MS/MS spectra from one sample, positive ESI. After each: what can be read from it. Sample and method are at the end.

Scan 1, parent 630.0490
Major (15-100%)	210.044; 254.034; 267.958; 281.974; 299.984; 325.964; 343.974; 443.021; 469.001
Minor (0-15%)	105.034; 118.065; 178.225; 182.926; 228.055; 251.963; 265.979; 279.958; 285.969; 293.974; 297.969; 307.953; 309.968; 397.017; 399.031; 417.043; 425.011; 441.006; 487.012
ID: Reads as inorganic or metal-containing ion. Collision energy 50.

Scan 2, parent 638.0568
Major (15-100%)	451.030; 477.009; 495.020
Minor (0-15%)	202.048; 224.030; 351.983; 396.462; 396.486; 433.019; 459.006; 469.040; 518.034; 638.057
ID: Reads as inorganic or metal-containing ion. A better scan would help confirm this. Collision energy 30.

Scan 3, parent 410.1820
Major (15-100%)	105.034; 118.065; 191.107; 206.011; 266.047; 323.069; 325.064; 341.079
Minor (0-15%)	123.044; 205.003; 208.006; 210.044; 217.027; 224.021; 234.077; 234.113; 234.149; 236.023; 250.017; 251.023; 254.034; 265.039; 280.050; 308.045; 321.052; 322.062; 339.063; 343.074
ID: Tentative composition C20H28NO8+. Another ion of the same compound would help confirm this. Much of the strong signal is not assigned to this ion. Collision energy 30.

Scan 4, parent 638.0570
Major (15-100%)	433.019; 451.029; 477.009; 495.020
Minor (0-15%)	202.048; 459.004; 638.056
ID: Reads as inorganic or metal-containing ion. A better scan would help confirm this. Collision energy 25.

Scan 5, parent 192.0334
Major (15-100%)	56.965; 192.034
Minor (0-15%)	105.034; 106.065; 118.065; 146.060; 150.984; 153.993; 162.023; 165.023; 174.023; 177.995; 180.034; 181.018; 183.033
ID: Likely calcium adduct ion: CaC5H13N2OCl+. Collision energy 30.

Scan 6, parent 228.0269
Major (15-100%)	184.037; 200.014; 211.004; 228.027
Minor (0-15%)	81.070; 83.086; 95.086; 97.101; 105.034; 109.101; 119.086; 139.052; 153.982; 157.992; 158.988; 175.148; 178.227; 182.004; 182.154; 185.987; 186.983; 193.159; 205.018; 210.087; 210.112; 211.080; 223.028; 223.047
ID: Precursor loses CO2 to 184.037. No confident formula. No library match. Collision energy 20.

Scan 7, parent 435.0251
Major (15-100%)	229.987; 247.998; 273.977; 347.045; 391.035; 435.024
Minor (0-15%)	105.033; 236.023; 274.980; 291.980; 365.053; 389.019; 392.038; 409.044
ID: Precursor loses CO2 to 391.035. Low-mass fragments fit 105.033 C7H5O+. No confident formula. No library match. Collision energy 25.

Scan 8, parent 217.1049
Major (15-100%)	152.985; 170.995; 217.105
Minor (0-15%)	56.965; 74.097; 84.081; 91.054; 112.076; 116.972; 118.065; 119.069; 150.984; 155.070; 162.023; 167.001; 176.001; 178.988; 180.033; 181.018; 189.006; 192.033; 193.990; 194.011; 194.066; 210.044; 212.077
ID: Low-mass fragments fit 118.065 C8H8N+, 112.076 C6H10NO+, 74.097 C4H12N+. No confident formula. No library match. Collision energy 30.

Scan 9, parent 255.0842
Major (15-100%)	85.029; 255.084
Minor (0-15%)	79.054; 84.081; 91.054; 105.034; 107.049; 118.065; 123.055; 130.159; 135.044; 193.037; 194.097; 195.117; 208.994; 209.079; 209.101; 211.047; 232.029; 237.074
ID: Low-mass fragments fit 118.065 C8H8N+, 85.029 C4H5O2+, 84.081 C5H10N+, 79.054 C6H7+. Formula candidates: C10H16NaO6+, score 0.11. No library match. Collision energy 30.

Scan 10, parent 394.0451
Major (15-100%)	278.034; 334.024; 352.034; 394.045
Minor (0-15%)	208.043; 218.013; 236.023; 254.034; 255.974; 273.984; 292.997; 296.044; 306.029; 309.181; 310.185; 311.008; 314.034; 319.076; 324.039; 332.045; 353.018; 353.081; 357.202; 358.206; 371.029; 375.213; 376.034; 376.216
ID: Precursor loses C2H2O to 352.034, C2H4O2 to 334.024. Formula candidates: C13H16NO11S+, score 0.09. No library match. Collision energy 10.

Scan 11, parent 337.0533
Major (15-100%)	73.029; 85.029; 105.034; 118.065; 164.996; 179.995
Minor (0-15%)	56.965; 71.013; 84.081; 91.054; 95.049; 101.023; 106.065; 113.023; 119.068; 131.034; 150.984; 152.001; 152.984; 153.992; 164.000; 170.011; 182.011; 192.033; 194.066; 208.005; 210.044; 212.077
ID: Low-mass fragments fit 131.034 C5H7O4+, 118.065 C8H8N+, 113.023 C5H5O3+, 101.023 C4H5O3+, 95.049 C6H7O+, 91.054 C7H7+, 85.029 C4H5O2+, 73.029 C3H5O2+, 71.013 C3H3O2+. No confident formula. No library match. Collision energy 50.

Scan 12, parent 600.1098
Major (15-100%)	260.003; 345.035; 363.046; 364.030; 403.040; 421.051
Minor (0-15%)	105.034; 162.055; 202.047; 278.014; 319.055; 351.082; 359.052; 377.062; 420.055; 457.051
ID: Formula candidates: C22H28NNaO15P+, score 0.33. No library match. Collision energy 25.

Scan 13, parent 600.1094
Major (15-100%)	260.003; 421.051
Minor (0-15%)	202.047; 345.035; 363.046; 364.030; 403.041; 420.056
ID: Formula candidates: C22H28NNaO15P+, score 0.36. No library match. Collision energy 20.

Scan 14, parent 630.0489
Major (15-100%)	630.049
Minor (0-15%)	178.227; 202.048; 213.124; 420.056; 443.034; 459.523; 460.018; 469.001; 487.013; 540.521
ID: Reads as inorganic or metal-containing ion. A better scan would help confirm this. Collision energy 15.

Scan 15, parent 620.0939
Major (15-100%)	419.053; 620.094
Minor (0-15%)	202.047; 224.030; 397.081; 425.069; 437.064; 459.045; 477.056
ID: Formula candidates: C29H24ClNNaO11+, score 0.23. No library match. Collision energy 20.

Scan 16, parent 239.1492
Major (15-100%)	89.060 [C4H9O2+]
Minor (0-15%)	70.065; 87.044; 91.054 [C7H7+]; 105.034 [C7H5O+]; 106.065; 109.065; 132.044; 133.086; 198.051; 211.004; 215.990; 216.061
ID: C10H23O6+; most likely C10H22O6 as [M+H]+. No structure assigned. This spectrum alone may not be enough to confirm it. Collision energy 40.
Candidates for C10H22O6 [M+H]+, with the chance of each: pentaethylene glycol, OCCOCCOCCOCCOCCO, p=0.30 | none of these, p=0.70

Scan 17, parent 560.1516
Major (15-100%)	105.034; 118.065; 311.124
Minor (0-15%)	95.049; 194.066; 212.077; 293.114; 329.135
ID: Formula candidates: C25H26N3O12+, score 0.54. If right, neutral C25H25N3O12, [M+H]+. Assuming C25H26N3O12+: assigned ions: 311.124 C14H19N2O6+, 212.077 C6H14NO7+, 194.066 C6H12NO6+, 118.065 C8H8N+, 105.034 C7H5O+. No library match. Collision energy 50.

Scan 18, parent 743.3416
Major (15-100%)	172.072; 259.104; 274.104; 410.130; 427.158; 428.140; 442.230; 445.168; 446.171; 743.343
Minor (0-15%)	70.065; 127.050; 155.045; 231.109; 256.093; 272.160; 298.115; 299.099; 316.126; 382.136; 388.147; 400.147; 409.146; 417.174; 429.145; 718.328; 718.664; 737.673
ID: Low-mass fragments fit 172.072 C6H10N3O3+, 155.045 C6H7N2O3+, 127.050 C5H7N2O2+, 70.065 C4H8N+. No confident formula. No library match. Collision energy 15.

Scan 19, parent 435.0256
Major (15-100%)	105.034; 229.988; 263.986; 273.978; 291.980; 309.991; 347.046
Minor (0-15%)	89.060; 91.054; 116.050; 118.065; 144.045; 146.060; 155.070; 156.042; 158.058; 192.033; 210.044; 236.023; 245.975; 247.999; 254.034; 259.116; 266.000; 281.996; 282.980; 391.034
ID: Low-mass fragments fit 118.065 C8H8N+, 91.054 C7H7+. No confident formula. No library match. Collision energy 40.

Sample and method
Source given for the study: Homo sapiens
Study: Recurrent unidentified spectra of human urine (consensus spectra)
